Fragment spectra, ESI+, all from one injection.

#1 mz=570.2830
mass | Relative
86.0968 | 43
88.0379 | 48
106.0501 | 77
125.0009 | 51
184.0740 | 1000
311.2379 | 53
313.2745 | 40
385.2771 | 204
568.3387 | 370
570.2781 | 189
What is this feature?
Likely formula C28H44NO9P ([M+H]+, ion C28H45NO9P+). Likely class: Glycerophospholipids. Confidence 0.83. Observed at 412 s.

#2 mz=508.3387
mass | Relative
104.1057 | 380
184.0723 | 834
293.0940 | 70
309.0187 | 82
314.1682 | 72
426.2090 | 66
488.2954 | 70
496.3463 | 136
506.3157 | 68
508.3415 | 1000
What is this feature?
Best ion formula, uncertain: C25H51NO7P+. Observed at 427 s.

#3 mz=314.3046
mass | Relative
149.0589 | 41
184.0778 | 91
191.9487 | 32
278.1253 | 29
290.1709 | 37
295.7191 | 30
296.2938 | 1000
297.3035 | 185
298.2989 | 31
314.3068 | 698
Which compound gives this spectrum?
Likely formula C19H39NO2 ([M+H]+, ion C19H40NO2+). This scan alone may not settle the call. Confidence 0.72. Observed at 417 s.

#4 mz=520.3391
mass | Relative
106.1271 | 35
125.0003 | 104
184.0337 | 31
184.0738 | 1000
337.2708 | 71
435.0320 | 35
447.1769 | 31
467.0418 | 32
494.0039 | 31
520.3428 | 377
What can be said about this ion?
Best ion formula, uncertain: C26H51NO7P+. This scan alone may not settle the call. Confidence 0.80. Observed at 411 s.

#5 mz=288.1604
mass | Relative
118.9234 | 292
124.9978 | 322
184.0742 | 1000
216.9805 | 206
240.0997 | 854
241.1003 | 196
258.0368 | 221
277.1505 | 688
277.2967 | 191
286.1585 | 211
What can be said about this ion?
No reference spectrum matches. Formula: undetermined. Observed at 425 s.

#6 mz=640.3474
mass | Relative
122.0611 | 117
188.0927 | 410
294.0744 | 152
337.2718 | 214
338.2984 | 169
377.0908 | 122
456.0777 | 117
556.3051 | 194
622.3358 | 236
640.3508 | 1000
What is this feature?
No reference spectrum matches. Formula: undetermined. Losses from the precursor: H2O to 622.3358. Low-mass fragments fit 122.0611 C7H8NO+. Observed at 403 s.

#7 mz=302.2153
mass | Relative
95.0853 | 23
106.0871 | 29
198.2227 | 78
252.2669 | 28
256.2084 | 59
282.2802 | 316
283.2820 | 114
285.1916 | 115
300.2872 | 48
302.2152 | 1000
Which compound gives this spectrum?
Best ion formula, uncertain: C16H32NO2S+. This scan alone may not settle the call. Observed at 402 s.

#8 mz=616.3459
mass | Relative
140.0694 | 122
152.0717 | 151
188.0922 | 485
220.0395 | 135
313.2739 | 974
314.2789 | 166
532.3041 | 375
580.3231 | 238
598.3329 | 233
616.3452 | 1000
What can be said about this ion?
Likely formula C27H54NO12P ([M+H]+, ion C27H55NO12P+). Confidence 0.89. Observed at 417 s.
Ranked candidates for C27H54NO12P [M+H]+: CCCCCCCCCCCCCCCC(=O)OCC(O)COP(=O)(O)OCCNCC1(O)OCC(O)C(O)C1O (0.41); CCCCCCCCCCCCCCCC(=O)OC(CO)COP(=O)(O)OCCNCC1(O)OCC(O)C(O)C1O (0.13); not listed (0.46)

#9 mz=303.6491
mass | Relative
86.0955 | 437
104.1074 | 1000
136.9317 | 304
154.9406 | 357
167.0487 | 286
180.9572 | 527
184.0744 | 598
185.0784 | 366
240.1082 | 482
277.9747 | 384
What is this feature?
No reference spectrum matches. Formula: undetermined. Observed at 420 s.

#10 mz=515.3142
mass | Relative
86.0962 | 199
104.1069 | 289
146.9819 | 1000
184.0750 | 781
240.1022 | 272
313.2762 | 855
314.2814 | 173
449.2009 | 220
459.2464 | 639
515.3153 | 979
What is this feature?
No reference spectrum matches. Formula: undetermined. Low-mass fragments fit 104.1069 C5H14NO+, 86.0962 C5H12N+. Often a marker: 104.1069 (choline); isomers are possible. Observed at 426 s.

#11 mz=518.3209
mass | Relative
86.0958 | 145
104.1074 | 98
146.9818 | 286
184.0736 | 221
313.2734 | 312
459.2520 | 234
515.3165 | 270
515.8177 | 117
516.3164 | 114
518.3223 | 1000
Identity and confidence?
Probably LPC 16:0, C24H50NO7P, as [M+Na]+. Confidence 0.83. Observed at 425 s.

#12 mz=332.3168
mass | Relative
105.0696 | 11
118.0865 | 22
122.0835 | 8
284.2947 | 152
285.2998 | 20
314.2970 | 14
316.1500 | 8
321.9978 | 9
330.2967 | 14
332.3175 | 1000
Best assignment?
Best ion formula, uncertain: C19H42NO3+. This scan alone may not settle the call. Confidence 0.90. Observed at 412 s.

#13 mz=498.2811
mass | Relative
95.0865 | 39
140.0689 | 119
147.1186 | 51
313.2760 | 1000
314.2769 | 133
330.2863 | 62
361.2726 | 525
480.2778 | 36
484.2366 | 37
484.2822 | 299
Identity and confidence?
Composition C22H45NO9P+; not identified further. Observed at 416 s.

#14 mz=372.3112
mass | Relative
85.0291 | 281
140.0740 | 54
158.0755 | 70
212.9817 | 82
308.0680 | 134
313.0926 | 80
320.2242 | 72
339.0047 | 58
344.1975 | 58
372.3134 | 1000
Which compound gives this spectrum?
Best ion formula, uncertain: C21H42NO4+. Observed at 409 s.

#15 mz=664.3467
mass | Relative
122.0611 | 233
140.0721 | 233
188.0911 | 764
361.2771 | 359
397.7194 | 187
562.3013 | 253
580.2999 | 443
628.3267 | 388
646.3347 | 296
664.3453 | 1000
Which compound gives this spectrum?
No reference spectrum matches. Formula: undetermined. Losses from the precursor: H2O to 646.3347, 2 H2O to 628.3267. Low-mass fragments fit 122.0611 C7H8NO+. Observed at 404 s.

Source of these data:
Sample origin: Mus musculus
Acquired on: Bruker impact HD (Q-TOF)
Preparation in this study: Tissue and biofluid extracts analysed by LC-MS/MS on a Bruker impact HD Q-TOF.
Sample metadata: treatment: poly(I:C) (maternal immune stimulation); time: embryonic day 17.5; material: fetal intestine
Title: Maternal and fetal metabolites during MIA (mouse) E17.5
